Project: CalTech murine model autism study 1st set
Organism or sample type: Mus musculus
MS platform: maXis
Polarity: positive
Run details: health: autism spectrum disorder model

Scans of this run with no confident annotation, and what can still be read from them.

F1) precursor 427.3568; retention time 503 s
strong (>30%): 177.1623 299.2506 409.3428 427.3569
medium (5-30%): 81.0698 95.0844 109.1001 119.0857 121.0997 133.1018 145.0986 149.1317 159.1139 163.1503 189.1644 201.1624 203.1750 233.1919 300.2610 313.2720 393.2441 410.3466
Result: The ion is C29H47O2+.

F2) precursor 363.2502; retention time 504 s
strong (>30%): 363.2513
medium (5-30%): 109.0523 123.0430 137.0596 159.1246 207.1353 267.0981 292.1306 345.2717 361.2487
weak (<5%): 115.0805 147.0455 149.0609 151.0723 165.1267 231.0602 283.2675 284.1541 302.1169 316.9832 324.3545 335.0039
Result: Low-mass fragments fit 165.1267 C11H17O+, 137.0596 C8H9O2+, 123.0430 C7H7O2+.

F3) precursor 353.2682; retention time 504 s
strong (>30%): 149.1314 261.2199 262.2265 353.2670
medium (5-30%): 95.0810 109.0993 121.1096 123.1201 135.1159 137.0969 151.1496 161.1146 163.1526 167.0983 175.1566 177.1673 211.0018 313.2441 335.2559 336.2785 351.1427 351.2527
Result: A weak lead: MG 18:3, C21H36O4, [M+H]+.

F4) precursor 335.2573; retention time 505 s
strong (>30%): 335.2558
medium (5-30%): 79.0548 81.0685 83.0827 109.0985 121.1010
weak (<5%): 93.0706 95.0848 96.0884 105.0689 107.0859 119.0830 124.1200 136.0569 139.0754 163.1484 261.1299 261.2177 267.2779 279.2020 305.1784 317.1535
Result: The ion is C21H35O3+.

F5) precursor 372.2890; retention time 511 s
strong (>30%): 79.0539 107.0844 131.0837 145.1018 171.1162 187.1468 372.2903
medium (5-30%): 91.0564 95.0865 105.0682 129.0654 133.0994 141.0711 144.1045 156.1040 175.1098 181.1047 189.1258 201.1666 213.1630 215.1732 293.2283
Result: The ion is C24H38NO2+.

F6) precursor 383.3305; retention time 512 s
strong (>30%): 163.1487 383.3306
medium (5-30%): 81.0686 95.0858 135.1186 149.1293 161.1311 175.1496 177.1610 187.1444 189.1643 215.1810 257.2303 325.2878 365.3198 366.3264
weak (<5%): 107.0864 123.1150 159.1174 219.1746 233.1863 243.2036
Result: The ion is C27H43O+. This scan alone may not settle the call.

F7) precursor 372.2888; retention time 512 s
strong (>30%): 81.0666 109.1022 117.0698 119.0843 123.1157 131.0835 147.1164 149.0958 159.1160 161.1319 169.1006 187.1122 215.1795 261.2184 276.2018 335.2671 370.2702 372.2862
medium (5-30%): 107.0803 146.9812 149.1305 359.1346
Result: Tentative composition C24H38NO2+.

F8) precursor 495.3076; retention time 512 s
strong (>30%): 155.0097 [C3H8O5P+] 173.0213 229.0474 495.3077 [precursor]
medium (5-30%): 98.9828 [H4O4P+] 247.0571 [C6H16O8P+]
weak (<5%): 95.0861 [C7H11+] 97.1001 111.1124 140.0689 249.2582 327.2887 [C20H39O3+] 421.2650 493.3416
Result: C24H48O8P+; most likely C24H47O8P as [M+H]+. No structure assigned. This scan alone may not settle the call. (p = 0.93)

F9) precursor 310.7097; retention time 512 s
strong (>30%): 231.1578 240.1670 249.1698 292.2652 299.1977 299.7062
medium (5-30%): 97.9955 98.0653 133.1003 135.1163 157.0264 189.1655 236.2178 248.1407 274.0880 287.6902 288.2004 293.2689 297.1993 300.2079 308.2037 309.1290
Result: Unknown.

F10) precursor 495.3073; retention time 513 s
strong (>30%): 155.0099 [C3H8O5P+] 173.0202 [C3H10O6P+] 229.0476 495.3085 [precursor]
medium (5-30%): 81.0693 [C6H9+] 95.0854 [C7H11+] 98.9840 [H4O4P+] 109.1020 247.0564 [C6H16O8P+] 305.2862
weak (<5%): 149.1301 245.0430 249.2593 327.2859 421.2697 [C21H42O6P+] 493.3159
Result: Likely the lipid LPG O-18:2 (C24H47O8P, [M+H]+). (p = 0.74)

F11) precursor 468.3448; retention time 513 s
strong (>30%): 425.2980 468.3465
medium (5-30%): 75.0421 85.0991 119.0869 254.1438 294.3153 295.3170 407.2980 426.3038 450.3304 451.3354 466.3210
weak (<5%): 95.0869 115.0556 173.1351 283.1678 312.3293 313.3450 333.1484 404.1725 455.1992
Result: No annotation.

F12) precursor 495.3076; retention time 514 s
strong (>30%): 98.9851 155.0098 [C3H8O5P+] 173.0191 229.0468 [C6H14O7P+] 495.3087 [precursor]
medium (5-30%): 123.1170 [C9H15+] 205.1979 245.0414 [C6H14O8P+] 247.0568 [C6H16O8P+] 249.2539 421.2680
weak (<5%): 81.0715 95.0852 97.1012 [C7H13+] 121.0965 135.1165 [C10H15+] 137.1319 [C10H17+] 173.1295 174.0253 184.0760 305.2853 493.3151
Result: C24H48O8P+; most likely C24H47O8P as [M+H]+. No structure assigned. (p = 0.94)

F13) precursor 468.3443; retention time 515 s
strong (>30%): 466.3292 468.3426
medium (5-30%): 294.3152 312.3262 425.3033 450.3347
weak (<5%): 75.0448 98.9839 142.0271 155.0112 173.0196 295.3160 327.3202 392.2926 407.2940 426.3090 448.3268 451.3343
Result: The ion is C23H51NO6P+. This scan alone may not settle the call.

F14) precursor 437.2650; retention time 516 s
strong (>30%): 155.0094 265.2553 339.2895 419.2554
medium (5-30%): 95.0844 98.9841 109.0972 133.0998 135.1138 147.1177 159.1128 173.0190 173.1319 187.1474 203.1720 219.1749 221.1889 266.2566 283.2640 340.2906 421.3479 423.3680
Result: The ion is C21H42O7P+.

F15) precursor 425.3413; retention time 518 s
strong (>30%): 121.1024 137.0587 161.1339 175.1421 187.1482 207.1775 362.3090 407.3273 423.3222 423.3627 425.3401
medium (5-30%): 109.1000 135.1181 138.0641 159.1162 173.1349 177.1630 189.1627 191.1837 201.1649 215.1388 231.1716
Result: Tentative composition C29H45O2+.

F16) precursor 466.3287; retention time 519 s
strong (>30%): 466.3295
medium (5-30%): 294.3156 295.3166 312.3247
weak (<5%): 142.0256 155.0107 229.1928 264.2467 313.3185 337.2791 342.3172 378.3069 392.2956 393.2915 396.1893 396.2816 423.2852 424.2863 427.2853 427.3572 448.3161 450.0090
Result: The ion is C23H49NO6P+. This scan alone may not settle the call.

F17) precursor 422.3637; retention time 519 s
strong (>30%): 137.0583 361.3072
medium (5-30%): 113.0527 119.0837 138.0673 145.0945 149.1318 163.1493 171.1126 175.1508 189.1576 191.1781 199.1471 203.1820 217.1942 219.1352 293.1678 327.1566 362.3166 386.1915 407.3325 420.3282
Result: Tentative composition C26H48NO3+. This scan alone may not settle the call.

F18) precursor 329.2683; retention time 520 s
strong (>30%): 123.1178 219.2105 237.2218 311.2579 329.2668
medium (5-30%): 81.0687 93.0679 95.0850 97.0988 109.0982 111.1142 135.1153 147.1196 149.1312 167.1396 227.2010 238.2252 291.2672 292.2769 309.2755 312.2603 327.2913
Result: The ion is C19H37O4+.

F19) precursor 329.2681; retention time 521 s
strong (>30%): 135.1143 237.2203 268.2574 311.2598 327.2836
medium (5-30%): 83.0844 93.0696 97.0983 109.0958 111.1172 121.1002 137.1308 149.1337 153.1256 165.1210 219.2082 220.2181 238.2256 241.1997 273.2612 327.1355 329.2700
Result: Likely the lipid MG 16:1 (C19H36O4, [M+H]+). Some main peaks are unassigned, so the spectrum may be mixed.

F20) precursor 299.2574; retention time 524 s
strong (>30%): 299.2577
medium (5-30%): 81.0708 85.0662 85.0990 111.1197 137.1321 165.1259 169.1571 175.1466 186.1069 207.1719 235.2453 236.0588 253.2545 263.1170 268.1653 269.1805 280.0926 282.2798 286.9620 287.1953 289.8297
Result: Tentative composition C18H35O3+.

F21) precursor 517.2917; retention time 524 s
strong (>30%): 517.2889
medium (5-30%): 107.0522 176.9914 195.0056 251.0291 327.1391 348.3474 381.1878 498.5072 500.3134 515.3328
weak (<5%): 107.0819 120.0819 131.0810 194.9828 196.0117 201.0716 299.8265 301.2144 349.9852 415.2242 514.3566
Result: Low-mass fragments fit 131.0810 C5H11N2O2+.

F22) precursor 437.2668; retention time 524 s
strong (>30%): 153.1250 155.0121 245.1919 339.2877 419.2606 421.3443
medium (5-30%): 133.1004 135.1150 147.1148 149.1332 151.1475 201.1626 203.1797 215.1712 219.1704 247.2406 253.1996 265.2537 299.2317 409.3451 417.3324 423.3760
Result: Tentative composition C21H42O7P+. This scan alone may not settle the call.
